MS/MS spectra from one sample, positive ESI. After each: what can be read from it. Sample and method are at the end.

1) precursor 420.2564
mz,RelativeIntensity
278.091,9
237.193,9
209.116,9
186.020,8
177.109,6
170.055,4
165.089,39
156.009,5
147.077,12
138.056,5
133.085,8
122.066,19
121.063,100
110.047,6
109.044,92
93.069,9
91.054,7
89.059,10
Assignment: By mass alone: 91.054 C7H7+, 89.059 C4H9O2+. RT 257 s.

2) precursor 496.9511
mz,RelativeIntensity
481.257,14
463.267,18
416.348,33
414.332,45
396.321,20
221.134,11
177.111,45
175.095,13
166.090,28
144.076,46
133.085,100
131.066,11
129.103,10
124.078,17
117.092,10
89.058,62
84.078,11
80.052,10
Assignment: By mass alone: 117.092 C6H13O2+. RT 259 s.

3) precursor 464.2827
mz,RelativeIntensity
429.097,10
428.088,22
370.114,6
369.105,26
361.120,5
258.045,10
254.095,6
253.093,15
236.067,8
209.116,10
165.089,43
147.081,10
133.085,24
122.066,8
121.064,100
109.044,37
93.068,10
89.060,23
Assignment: Tentatively OCCOCCOCCOCCOCCOCCOCCOCCOc1ccccc1 (C22H38O9, [M+NH4]+). RT 262 s.
Peak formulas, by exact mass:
m/z 89.060 C4H9O2+
m/z 121.064 C8H9O+
m/z 147.081 C10H11O+
m/z 209.116 C12H17O3+
m/z 253.093 C12H15NO5+•
Candidates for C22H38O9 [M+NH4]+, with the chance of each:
OCCOCCOCCOCCOCCOCCOCCOCCOc1ccccc1 (0.63)
something else (0.37)

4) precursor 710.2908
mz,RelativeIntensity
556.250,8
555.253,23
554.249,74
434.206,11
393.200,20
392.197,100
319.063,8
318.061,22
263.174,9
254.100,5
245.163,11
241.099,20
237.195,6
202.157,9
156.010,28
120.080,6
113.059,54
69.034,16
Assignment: By mass alone: 120.080 C8H10N+, 69.034 C4H5O+. RT 263 s.

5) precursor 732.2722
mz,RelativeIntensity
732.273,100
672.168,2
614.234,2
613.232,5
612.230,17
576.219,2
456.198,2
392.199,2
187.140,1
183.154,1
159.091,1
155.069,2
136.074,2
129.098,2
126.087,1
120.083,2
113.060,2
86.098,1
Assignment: By mass alone: 159.091 C10H11N2+, 113.060 C6H9O2+. RT 266 s.

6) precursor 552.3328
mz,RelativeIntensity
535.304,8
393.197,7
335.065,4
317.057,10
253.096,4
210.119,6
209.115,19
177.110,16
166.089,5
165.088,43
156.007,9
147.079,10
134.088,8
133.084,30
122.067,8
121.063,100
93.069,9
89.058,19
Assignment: By mass alone: 93.069 C7H9+. RT 270 s.

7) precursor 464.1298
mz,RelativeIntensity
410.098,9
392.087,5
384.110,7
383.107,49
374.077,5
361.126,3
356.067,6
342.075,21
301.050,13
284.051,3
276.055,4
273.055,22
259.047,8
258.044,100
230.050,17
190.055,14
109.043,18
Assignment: Ranked ion formulas (unconfirmed): C21H26N3O5S2+ (score 0.08, explains 100%). RT 281 s.

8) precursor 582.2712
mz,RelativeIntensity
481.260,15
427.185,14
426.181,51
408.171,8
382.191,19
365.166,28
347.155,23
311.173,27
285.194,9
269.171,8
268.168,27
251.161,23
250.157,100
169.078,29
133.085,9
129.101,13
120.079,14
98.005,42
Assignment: Tentatively CNC(=O)NC(C(=O)NC(Cc1ccccc1)CC(O)C(Cc1ccccc1)NC(=O)OCc1cncs1)C(C)C (C30H39N5O5S, [M+H]+). RT 291 s.
Peak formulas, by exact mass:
m/z 98.005 C4H4NS+
m/z 365.166 C22H25N2OS+
Candidates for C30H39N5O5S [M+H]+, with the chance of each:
CNC(=O)NC(C(=O)NC(Cc1ccccc1)CC(O)C(Cc1ccccc1)NC(=O)OCc1cncs1)C(C)C (0.65)
something else (0.35)

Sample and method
Species: Homo sapiens
Acquired on: maXis
Preparation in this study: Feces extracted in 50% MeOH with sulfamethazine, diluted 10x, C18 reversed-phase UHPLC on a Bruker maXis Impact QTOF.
Treatment: with buffer
Clinical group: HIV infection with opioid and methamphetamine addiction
Extract: 50% methanol
Material: feces
Method: C18 RP-UHPLC, Bruker maXis Impact
Project: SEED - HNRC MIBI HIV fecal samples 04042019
Tags: CMI, SEED, HIV, fecal, Human
